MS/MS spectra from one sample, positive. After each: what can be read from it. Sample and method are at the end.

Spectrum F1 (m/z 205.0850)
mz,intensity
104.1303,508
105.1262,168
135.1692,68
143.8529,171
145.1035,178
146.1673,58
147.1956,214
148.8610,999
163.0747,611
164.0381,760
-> Ion formula probably C12H13O3+. A better scan would help confirm this. Some main peaks are unassigned, so the spectrum may be mixed. Observed at 67.0 min.

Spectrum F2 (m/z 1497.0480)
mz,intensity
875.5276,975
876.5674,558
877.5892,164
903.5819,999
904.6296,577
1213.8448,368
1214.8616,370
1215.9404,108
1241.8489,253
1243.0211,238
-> Ion formula probably C83H152NO17P2+. Some main peaks are unassigned, so the spectrum may be mixed. Observed at 67.1 min.

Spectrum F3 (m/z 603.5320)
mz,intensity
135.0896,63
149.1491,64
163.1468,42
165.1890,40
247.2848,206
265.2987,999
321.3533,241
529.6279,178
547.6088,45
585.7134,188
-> The ion is C39H71O4+. A better scan would help confirm this. Observed at 67.2 min.

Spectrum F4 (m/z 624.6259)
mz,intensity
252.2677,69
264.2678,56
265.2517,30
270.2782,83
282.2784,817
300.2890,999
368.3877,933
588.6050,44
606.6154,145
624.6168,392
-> Likely the lipid Cer 40:0;O2 (C40H81NO3, [M+H]+). Estimated probability 0.89. Observed at 67.3 min.
Fragment ions: 252.2677 C17H34N+; 264.2678 C18H34N+; 270.2782 C17H36NO+; 282.2784 C18H36NO+; 300.2890 C18H38NO2+; 368.3877 C24H50NO+; 588.6050 C40H78NO+ (loss of 2 H2O); 606.6154 C40H80NO2+ (loss of H2O)

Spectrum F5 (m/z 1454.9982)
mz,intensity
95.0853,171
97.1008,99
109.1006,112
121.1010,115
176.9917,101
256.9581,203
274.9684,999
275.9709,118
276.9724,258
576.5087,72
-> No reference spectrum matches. No confident formula. Small ions: 121.1010 C9H13+, 109.1006 C8H13+, 97.1008 C7H13+, 95.0853 C7H11+. Observed at 67.3 min.

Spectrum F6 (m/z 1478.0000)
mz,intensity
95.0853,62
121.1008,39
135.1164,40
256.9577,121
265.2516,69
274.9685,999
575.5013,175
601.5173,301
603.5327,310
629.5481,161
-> Tentatively the lipid CL 72:5 (C81H148O17P2, [M+Na]+). Estimated probability 0.57. Observed at 67.3 min.
Fragment ions: 95.0853 C7H11+; 256.9577 C3H8NaO8P2+; 265.2516 C18H33O+; 274.9685 C3H10NaO9P2+

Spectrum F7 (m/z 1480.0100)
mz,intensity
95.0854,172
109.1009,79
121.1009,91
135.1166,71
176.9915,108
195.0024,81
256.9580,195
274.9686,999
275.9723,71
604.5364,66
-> Ion formula probably C81H148NaO17P2+. The selected precursor is its M+2 isotope peak. Estimated probability 0.72. Observed at 67.4 min.

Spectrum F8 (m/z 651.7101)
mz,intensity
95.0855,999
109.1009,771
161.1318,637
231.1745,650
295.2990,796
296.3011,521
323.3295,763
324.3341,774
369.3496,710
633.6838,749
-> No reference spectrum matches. No confident formula. Small ions: 161.1318 C12H17+, 109.1009 C8H13+, 95.0855 C7H11+. Observed at 67.4 min.

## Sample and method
Source: Homo sapiens
Mass spectrometer: LTQ Orbitrap Velos
Preparation in this study: MPLEx chloroform/methanol extraction; lipid (organic) phase analysed by LC-MS/MS on LTQ Orbitrap Velos, positive mode, HSS T3 column.
Treatment: mock infection
Time: 48 h
Material: primary human airway epithelial cells
Method: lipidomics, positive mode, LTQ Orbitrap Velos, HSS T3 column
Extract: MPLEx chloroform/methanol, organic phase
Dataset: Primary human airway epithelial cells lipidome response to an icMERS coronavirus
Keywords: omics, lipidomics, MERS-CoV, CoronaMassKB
